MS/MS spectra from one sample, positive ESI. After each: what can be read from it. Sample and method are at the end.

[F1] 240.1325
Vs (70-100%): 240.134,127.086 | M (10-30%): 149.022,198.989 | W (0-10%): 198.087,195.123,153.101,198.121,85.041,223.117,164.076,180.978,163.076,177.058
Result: Small ions: 85.041 C3H5N2O+. Formula candidates: C11H18N3O3+, score 0.09. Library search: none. It comes off at 15.3 min.

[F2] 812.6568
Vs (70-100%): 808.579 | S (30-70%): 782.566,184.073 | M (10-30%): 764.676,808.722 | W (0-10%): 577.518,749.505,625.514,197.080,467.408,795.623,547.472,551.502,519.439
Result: Ion formula probably C47H91NO7P+. It comes off at 9.6 min.

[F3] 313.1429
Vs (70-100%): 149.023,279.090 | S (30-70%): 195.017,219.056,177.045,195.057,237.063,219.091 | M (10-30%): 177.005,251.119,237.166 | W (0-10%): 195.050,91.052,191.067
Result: [M+H]+ of C19H20O4; probably Benzyl butyl phthalate, CCCCOC(=O)c1ccccc1C(=O)OCc1ccccc1 or a near isomer. Much of the strong signal is not assigned to this ion. It comes off at 9.2 min.

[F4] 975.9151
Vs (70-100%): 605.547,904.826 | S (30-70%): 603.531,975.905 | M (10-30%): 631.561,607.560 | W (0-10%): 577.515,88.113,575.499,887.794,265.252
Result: Ion formula probably C62H120NO6+. What was isolated is the M+1 isotope of that ion. It comes off at 10.9 min.

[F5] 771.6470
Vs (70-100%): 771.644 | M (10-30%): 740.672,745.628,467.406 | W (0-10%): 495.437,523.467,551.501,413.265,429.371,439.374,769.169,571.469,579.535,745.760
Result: The ion is C47H88NaO6+. This ion alone may not settle the call. It comes off at 9.8 min.
Annotated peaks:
  439.374 C25H52NaO4+
  523.467 C31H64NaO4+
  771.644 precursor

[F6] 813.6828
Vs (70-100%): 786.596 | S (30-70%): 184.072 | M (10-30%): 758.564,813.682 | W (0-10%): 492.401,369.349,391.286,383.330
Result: Ion formula probably C47H94N2O6P+. Much of the strong signal is not assigned to this ion. It comes off at 11.2 min.

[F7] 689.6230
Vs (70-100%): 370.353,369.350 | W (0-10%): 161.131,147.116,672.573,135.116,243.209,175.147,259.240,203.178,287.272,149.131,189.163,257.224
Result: Ion formula probably C48H81O2+. It comes off at 10.5 min.

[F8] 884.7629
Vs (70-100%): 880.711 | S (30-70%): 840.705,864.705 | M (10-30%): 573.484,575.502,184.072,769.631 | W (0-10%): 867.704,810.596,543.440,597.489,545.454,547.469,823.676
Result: Ion formula probably C56H102NO6+. It comes off at 9.6 min.

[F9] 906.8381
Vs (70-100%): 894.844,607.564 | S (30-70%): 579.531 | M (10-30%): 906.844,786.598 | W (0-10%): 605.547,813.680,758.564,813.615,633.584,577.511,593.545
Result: Ion formula probably C57H112NO6+. It comes off at 11.3 min.
Annotated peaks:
  579.531 C37H71O4+
  605.547 C39H73O4+
  607.564 C39H75O4+
  906.844 precursor

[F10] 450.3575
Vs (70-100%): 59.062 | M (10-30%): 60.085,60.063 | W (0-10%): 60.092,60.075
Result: Ion formula probably C27H48NO4+. Much of the strong signal is not assigned to this ion. It comes off at 9.6 min.

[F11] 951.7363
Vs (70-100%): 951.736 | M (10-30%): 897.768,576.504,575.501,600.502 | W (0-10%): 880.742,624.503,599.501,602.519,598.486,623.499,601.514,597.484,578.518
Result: The ion is C61H100NaO6+. This ion alone may not settle the call. It comes off at 10.2 min.

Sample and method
Organism or sample type: Homo sapiens
Run details: material: plasma
Study: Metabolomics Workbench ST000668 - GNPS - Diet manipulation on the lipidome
